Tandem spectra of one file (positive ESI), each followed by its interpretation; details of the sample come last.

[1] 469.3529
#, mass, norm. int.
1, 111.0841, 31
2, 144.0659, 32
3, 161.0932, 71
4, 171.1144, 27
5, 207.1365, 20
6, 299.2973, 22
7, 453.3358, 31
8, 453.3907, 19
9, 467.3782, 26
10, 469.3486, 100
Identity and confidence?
Fragments with one fitting formula: 144.0659 C6H10NO3+. Formula: undetermined. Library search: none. Retention time: 7.8 min.

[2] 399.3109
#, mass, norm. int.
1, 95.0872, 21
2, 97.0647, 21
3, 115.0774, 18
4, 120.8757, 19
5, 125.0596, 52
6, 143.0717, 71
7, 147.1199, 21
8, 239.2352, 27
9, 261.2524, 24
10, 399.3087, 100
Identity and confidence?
Best ion formula, uncertain: C23H43O5+. Some main peaks are unassigned, so the spectrum may be mixed. Retention time: 7.8 min.

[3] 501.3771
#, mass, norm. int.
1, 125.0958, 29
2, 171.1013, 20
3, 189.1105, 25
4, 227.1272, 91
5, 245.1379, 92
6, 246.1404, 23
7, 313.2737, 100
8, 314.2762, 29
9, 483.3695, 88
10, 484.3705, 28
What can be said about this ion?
Best ion formula, uncertain: C28H53O7+. Retention time: 7.8 min.
Peak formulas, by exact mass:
  125.0958: C8H13O+
  171.1013: C9H15O3+
  227.1272: C12H19O4+
  245.1379: C12H21O5+
  313.2737: C19H37O3+ (loss of C9H16O4)
  483.3695: C28H51O6+ (loss of H2O)

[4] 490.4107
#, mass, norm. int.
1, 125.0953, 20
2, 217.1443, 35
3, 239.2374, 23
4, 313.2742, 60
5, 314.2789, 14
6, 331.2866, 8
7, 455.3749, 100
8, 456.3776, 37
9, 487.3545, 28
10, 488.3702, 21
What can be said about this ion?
Best ion formula, uncertain: C27H56NO6+. Retention time: 8.0 min.
Peak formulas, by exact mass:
  125.0953: C8H13O+
  217.1443: C11H21O4+
  239.2374: C16H31O+
  313.2742: C19H37O3+ (loss of C8H19NO3)
  455.3749: C27H51O5+ (loss of H2O + NH3)

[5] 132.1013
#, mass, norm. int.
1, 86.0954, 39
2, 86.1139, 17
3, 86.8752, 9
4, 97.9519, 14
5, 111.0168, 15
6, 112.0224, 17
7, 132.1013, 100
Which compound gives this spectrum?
The ion is C6H14NO2+. This scan alone may not settle the call. Retention time: 8.0 min.

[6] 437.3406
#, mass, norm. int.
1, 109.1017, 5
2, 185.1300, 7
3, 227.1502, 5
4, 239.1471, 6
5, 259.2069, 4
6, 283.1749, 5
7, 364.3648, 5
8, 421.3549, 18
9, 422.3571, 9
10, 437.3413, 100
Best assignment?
Fragments with one fitting formula: 109.1017 C8H13+. Formula: undetermined. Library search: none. Retention time: 8.2 min.

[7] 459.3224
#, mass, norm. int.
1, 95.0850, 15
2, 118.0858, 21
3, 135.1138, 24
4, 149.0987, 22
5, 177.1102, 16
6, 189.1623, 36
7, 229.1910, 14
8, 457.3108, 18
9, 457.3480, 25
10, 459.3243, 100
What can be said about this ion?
Best ion formula, uncertain: C27H43N2O4+. Retention time: 8.2 min.

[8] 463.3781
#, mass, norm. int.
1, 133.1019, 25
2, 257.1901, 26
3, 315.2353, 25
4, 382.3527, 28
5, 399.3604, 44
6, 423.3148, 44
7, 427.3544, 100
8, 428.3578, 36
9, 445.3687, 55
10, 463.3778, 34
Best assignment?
Best ion formula, uncertain: C29H51O4+. Some main peaks are unassigned, so the spectrum may be mixed. Retention time: 8.2 min.

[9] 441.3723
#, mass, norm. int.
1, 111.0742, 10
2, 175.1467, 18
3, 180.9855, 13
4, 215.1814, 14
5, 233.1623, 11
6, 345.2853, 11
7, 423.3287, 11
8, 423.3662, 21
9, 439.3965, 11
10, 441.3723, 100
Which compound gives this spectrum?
The ion is C30H49O2+. This scan alone may not settle the call. Retention time: 8.3 min.

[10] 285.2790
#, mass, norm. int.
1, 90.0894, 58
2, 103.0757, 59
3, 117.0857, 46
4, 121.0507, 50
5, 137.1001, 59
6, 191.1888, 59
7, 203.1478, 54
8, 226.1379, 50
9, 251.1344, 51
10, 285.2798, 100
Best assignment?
Best ion formula, uncertain: C18H37O2+. Some main peaks are unassigned, so the spectrum may be mixed. Retention time: 8.3 min.

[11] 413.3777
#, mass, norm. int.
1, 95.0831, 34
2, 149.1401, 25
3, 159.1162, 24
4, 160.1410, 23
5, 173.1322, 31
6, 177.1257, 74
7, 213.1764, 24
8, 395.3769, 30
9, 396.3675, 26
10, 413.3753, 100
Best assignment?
Best ion formula, uncertain: C29H49O+. Some main peaks are unassigned, so the spectrum may be mixed. Retention time: 8.6 min.

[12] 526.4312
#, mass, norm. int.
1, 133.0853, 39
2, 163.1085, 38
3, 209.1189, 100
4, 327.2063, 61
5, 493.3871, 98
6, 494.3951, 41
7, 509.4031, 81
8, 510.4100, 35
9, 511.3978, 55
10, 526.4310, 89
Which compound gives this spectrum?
Neutral losses: NH3 to 509.4031. Formula: undetermined. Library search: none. Retention time: 8.6 min.

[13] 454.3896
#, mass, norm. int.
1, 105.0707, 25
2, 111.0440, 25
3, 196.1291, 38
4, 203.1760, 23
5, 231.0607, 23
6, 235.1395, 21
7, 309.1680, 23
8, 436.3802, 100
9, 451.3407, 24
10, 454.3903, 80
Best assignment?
Best ion formula, uncertain: C27H52NO4+. Retention time: 8.7 min.

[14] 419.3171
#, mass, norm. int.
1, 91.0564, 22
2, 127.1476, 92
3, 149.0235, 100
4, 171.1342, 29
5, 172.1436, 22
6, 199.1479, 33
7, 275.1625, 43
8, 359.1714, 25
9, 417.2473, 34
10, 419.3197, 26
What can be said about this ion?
The ion is C26H43O4+. Some main peaks are unassigned, so the spectrum may be mixed. Retention time: 8.9 min.

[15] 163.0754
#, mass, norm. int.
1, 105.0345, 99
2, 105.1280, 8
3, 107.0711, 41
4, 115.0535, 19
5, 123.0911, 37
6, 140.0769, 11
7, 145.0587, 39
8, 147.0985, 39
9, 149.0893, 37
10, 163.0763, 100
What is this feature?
The ion is C10H11O2+. May be an in-source fragment. Retention time: 8.9 min.

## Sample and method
Species: Homo sapiens
Acquired on: maXis
Preparation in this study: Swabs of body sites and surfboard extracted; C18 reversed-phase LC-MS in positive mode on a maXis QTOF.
Material: surfboard surface swab
Method: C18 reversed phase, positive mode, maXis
Title: Surferbiome Ireland
Tags: surfer, american gut
